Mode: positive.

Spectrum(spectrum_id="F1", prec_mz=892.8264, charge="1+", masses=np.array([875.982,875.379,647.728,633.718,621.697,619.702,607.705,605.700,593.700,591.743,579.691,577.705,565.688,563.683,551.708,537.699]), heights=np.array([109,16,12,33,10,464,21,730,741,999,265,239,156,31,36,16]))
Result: Ion formula probably C56H110NO6+. This scan alone may not settle the call. Retention time: 72.2 min.

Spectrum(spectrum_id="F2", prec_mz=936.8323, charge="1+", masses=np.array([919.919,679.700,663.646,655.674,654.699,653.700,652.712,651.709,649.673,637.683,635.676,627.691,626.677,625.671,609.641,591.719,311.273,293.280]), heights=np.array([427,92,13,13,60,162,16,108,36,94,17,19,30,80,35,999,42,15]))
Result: Ion formula probably C61H110NO5+. This scan alone may not settle the call. Retention time: 72.1 min.

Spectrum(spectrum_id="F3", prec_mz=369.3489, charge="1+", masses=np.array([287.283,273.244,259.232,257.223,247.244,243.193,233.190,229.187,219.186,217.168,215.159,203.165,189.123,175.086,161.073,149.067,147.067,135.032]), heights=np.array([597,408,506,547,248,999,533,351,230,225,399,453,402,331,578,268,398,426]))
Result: The ion is C27H45+. This scan alone may not settle the call. Much of the strong signal is not assigned to this ion. Retention time: 72.3 min.

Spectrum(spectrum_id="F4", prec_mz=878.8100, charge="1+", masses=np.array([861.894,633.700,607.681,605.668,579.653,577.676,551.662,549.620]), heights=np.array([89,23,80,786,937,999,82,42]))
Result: Ion formula probably C55H108NO6+. This scan alone may not settle the call. Retention time: 72.2 min.

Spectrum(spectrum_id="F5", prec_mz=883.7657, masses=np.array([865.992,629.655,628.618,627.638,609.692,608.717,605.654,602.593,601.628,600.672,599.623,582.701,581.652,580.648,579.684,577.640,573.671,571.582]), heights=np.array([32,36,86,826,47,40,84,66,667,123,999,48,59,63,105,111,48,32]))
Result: The ion is C55H104NaO6+. Class: Glycerolipids. This scan alone may not settle the call. Retention time: 72.2 min.

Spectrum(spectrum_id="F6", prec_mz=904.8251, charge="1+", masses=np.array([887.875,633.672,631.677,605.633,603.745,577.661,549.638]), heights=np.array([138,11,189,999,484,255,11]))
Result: Ion formula probably C57H110NO6+. This scan alone may not settle the call. Retention time: 72.0 min.

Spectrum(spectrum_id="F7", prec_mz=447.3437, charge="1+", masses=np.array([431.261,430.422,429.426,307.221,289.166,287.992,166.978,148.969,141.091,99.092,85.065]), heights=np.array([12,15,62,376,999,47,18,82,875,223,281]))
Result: Fragments with one fitting formula: 141.091 C8H13O2+, 99.092 C5H11N2+. No confident formula. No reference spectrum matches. Retention time: 72.2 min.

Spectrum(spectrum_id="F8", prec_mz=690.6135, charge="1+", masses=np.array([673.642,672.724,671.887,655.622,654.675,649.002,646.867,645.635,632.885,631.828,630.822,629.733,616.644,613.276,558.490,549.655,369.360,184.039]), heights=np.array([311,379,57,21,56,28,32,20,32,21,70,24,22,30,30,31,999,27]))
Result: Ion formula probably C47H80NO2+. This scan alone may not settle the call. Retention time: 72.3 min.

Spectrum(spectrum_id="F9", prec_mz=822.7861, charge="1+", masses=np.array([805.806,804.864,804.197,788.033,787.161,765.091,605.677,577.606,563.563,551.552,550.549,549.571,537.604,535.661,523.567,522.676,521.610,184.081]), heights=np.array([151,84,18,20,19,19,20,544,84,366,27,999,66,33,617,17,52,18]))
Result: Ion formula probably C52H104NO5+. This scan alone may not settle the call. Retention time: 72.2 min.

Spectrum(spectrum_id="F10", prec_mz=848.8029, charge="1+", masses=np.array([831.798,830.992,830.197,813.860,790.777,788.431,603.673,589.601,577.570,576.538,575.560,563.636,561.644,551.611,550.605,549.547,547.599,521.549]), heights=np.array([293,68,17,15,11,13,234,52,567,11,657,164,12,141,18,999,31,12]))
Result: Ion formula probably C54H106NO5+. This scan alone may not settle the call. Retention time: 72.2 min.

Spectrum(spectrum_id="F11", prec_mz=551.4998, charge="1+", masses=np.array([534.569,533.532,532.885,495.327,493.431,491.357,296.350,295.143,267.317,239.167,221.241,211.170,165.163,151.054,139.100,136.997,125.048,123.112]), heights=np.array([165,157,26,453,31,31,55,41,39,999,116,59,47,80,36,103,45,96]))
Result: The ion is C35H67O4+. This scan alone may not settle the call. Retention time: 72.3 min.

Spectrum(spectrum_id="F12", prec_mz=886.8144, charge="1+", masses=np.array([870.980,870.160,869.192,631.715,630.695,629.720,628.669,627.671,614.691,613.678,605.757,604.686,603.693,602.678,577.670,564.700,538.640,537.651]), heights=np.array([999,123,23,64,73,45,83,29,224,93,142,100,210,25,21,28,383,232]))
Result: Ion formula probably C57H108NO5+. This scan alone may not settle the call. Retention time: 72.2 min.

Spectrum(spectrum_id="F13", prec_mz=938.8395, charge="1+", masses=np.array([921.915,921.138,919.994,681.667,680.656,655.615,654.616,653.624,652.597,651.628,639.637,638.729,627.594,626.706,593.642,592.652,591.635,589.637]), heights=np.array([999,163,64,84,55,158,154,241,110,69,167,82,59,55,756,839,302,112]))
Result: Ion formula probably C61H110NO5+. The selected precursor is its M+2 isotope peak. Retention time: 72.2 min.

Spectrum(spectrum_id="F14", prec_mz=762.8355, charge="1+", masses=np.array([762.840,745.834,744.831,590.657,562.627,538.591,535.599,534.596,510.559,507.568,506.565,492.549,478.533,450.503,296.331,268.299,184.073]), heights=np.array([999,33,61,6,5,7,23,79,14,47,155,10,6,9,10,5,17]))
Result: [M]+ of C52H108NO; a weak lead is hexadecyl-hydroxy-dioctadecylazanium, CCCCCCCCCCCCCCCCCC[N+](O)(CCCCCCCCCCCCCCCC)CCCCCCCCCCCCCCCCCC or something close to it. Retention time: 72.1 min.
Chance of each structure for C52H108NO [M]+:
- hexadecyl-hydroxy-dioctadecylazanium, CCCCCCCCCCCCCCCCCC[N+](O)(CCCCCCCCCCCCCCCC)CCCCCCCCCCCCCCCCCC 0.69
- none of these 0.31

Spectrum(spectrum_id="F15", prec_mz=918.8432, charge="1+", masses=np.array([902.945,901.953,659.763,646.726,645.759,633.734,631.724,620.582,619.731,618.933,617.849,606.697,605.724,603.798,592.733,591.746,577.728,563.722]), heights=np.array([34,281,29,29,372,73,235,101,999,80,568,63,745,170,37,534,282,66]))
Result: Ion formula probably C58H112NO6+. Retention time: 72.3 min.

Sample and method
Species: Homo sapiens
Mass spectrometer: LTQ Orbitrap Velos
Sample metadata: time: 7 hours; material: Calu-3 2B4 cells; method: lipidomics, positive mode; treatment: MERS-CoV delta16 mutant infection
Title: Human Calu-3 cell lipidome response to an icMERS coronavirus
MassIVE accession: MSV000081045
